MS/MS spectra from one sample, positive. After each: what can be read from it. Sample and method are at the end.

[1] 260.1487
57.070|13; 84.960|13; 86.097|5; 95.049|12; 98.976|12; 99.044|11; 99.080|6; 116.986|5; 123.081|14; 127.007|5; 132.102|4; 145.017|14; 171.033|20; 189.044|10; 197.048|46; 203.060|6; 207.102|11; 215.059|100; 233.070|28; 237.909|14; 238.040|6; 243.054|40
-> Ion formula probably C12H22NO5+. This scan alone may not settle the call. Some main peaks are unassigned, so the spectrum may be mixed. It comes off at 1.3 min.

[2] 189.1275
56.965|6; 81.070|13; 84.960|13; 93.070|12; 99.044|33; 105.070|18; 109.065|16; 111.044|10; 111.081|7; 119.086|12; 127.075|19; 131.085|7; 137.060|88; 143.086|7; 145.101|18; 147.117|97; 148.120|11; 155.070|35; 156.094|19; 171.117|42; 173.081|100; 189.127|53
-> Ion formula probably C13H17O+. Some main peaks are unassigned, so the spectrum may be mixed. It comes off at 1.3 min.

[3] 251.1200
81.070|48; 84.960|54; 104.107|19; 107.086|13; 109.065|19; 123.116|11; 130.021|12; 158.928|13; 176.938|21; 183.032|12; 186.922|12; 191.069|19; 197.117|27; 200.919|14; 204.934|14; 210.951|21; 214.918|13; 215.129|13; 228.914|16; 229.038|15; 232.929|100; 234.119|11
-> Low-mass fragments fit 123.116 C9H15+, 109.065 C7H9O+, 107.086 C8H11+, 81.070 C6H9+. It comes off at 1.2 min.

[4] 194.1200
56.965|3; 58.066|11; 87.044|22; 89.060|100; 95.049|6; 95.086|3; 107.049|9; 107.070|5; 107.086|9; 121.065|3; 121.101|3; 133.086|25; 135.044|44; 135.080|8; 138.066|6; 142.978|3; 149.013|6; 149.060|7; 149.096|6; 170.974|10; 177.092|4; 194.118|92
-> C11H16NO2+; most likely C11H15NO2 as [M+H]+. No structure assigned. It comes off at 1.3 min.
Fragment ions: 58.066: C3H8N+; 87.044: C4H7O2+; 95.049: C6H7O+ (C5H9NO lost); 107.049: C7H7O+ (C4H9NO lost); 107.086: C8H11+ (C3H5NO2 lost); 135.044: C8H7O2+ (C3H9N lost); 135.080: C9H11O+ (C2H5NO lost); 149.060: C9H9O2+ (C2H7N lost); 149.096: C10H13O+ (CH3NO lost); 194.118: C11H16NO2+ (precursor)

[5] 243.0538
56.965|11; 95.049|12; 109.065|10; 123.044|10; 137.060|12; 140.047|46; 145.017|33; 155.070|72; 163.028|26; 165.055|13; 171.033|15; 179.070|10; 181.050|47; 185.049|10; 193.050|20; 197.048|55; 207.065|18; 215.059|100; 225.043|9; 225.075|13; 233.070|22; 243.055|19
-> Precursor loses CO to 215.059, CH2O2 to 197.048. Formula candidates: C10H12ClN2O3+ 0.30. It comes off at 1.2 min.

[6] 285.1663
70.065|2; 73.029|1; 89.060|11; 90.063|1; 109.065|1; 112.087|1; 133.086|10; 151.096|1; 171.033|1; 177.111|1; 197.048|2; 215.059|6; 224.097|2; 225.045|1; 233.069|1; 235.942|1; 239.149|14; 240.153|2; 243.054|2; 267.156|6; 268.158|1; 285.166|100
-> Precursor loses H2O to 267.156. Formula candidates: C10H25N2O7+ 0.71. If right, neutral C10H24N2O7, [M+H]+. Assuming C10H25N2O7+: main product ions: 267.156 C10H23N2O6+, 177.111 C8H17O4+, 151.096 C6H15O4+, 133.086 C6H13O3+, 89.060 C4H9O2+, 73.029 C3H5O2+, 70.065 C4H8N+. It comes off at 1.3 min.

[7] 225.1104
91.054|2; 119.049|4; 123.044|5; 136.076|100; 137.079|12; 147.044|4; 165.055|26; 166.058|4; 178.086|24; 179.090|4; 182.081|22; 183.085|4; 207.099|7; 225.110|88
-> The ion is C10H18NaO4+. This scan alone may not settle the call. Some main peaks are unassigned, so the spectrum may be mixed. It comes off at 1.3 min.

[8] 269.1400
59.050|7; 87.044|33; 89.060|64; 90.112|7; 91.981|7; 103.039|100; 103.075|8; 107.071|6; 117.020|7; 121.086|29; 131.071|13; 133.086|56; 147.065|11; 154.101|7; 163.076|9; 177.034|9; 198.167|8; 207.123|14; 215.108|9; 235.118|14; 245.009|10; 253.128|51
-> Low-mass fragments fit 131.071 C6H11O3+, 121.086 C5H13O3+, 107.071 C4H11O3+, 103.039 C4H7O3+, 89.060 C4H9O2+, 87.044 C4H7O2+, 59.050 C3H7O+. Possible markers: 89.060 (polyethylene glycol unit). It comes off at 1.3 min.

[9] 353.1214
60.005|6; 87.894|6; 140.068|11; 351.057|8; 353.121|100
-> Ion formula probably C15H22NaO8+. This scan alone may not settle the call. It comes off at 1.1 min.

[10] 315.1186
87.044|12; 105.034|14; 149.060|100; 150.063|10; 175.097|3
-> Formula candidates: C13H19N2O7+ 0.65. If right, neutral C13H18N2O7, [M+H]+. Assuming C13H19N2O7+: assigned ions: 149.060 C9H9O2+, 105.034 C7H5O+, 87.044 C4H7O2+. It comes off at 1.3 min.

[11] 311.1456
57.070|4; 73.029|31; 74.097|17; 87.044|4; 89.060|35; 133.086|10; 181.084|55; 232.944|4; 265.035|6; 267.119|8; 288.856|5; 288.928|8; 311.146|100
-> Ion formula probably C14H24NaO6+. This scan alone may not settle the call. It comes off at 1.2 min.
Fragment ions: 57.070: C4H9+; 73.029: C3H5O2+; 87.044: C4H7O2+; 89.060: C4H9O2+; 133.086: C6H13O3+; 181.084: C8H14NaO3+; 311.146: C14H24NaO6+ (precursor)

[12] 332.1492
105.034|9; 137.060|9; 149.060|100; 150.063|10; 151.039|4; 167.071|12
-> Tentatively Diethylene glycol dibenzoate, O=C(OCCOCCOC(=O)c1ccccc1)c1ccccc1 (C18H18O5, [M+NH4]+). Likely class: Benzene and substituted derivatives. It comes off at 1.3 min.
Chance of each structure for C18H18O5 [M+NH4]+: Diethylene glycol dibenzoate, O=C(OCCOCCOC(=O)c1ccccc1)c1ccccc1: 0.69; other: 0.31
Fragment ions: 105.034: C7H5O+; 137.060: C8H9O2+; 149.060: C9H9O2+; 167.071: C9H11O3+

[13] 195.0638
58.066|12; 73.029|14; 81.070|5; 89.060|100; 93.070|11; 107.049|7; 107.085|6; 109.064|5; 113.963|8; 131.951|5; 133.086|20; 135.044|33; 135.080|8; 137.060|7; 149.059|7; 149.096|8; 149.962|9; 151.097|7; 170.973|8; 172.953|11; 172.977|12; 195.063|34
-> C10H11O4+; most likely C10H10O4 as [M+H]+. No structure assigned. It comes off at 1.3 min.

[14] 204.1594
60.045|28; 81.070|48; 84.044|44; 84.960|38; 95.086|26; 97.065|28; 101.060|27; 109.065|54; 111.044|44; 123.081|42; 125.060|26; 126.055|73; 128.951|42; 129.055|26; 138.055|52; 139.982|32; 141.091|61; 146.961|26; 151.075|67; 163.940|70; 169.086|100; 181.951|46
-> The ion is C10H22NO3+. This scan alone may not settle the call. Some main peaks are unassigned, so the spectrum may be mixed. It comes off at 1.2 min.

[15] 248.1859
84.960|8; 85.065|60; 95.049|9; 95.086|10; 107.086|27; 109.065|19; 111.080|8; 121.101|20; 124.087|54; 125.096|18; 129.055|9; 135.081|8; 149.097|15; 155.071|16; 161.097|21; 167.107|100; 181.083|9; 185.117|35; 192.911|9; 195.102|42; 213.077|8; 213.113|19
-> C12H26NO4+; most likely C12H22O4 as [M+NH4]+. No structure assigned. It comes off at 1.3 min.
Fragment ions: 85.065: C5H9O+; 95.049: C6H7O+; 95.086: C7H11+; 107.086: C8H11+; 109.065: C7H9O+; 111.080: C7H11O+; 121.101: C9H13+; 125.096: C8H13O+; 129.055: C6H9O3+; 135.081: C9H11O+; 149.097: C10H13O+ (C2H13NO3 lost); 167.107: C10H15O2+ (C2H11NO2 lost); 185.117: C10H17O3+ (C2H9NO lost)

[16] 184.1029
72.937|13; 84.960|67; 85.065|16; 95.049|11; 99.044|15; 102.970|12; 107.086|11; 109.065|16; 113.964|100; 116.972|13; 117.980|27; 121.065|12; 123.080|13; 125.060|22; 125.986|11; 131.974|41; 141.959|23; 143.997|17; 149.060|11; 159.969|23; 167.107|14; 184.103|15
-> Low-mass fragments fit 107.086 C8H11+. It comes off at 1.2 min.

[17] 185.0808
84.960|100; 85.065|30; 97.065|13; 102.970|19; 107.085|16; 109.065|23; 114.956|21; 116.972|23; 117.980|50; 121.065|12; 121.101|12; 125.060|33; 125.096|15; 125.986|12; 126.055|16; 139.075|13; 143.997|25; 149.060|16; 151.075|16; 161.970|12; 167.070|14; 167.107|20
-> C9H13O4+; most likely C9H12O4 as [M+H]+. No structure assigned. Some main peaks are unassigned, so the spectrum may be mixed. It comes off at 1.2 min.

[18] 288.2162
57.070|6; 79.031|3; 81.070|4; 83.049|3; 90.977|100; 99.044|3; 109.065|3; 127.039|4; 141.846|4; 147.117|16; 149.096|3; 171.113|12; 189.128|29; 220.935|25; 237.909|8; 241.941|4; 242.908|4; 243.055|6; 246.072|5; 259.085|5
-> Ion formula probably C15H30NO4+. This scan alone may not settle the call. Some main peaks are unassigned, so the spectrum may be mixed. It comes off at 1.3 min.

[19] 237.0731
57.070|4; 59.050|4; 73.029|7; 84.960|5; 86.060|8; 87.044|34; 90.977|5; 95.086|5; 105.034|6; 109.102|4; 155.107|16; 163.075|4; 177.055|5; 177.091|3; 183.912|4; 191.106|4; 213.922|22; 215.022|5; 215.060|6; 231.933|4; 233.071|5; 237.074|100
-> Ion formula probably C10H14NaO5+. This scan alone may not settle the call. It comes off at 1.2 min.

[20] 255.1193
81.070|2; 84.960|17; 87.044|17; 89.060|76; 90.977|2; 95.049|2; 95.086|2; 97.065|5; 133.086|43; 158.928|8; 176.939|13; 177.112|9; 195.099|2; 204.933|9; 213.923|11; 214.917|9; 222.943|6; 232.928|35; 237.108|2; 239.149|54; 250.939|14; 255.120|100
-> Ion formula probably C11H20NaO5+. This scan alone may not settle the call. It comes off at 1.3 min.

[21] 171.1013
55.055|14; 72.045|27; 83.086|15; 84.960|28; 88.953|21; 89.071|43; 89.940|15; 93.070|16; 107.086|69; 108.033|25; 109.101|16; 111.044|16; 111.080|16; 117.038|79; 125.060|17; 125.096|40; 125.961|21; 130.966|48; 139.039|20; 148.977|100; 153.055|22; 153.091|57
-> C9H15O3+; most likely C9H14O3 as [M+H]+. No structure assigned. Some main peaks are unassigned, so the spectrum may be mixed. It comes off at 1.3 min.

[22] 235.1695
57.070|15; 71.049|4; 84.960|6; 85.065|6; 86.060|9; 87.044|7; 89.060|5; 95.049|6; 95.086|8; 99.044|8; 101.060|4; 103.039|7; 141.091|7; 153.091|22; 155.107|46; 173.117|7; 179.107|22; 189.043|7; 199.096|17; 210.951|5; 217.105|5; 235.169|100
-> C15H23O2+; most likely C15H22O2 as [M+H]+. No structure assigned. It comes off at 1.2 min.
Fragment ions: 57.070: C4H9+; 71.049: C4H7O+; 85.065: C5H9O+; 87.044: C4H7O2+; 95.049: C6H7O+; 95.086: C7H11+; 99.044: C5H7O2+; 101.060: C5H9O2+; 141.091: C8H13O2+ (C7H10 lost); 153.091: C9H13O2+ (C6H10 lost); 155.107: C9H15O2+ (C6H8 lost); 179.107: C11H15O2+ (C4H8 lost); 235.169: C15H23O2+ (precursor)

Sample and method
Source: Homo sapiens
MS platform: Q Exactive
Sample: material: oral cavity swab; method: C18 reverse phase, positive ESI, Q Exactive; extract: ethanol-water (9:1); time: day 4
Tags: SEED, untargeted metabolomics, fecal
MassIVE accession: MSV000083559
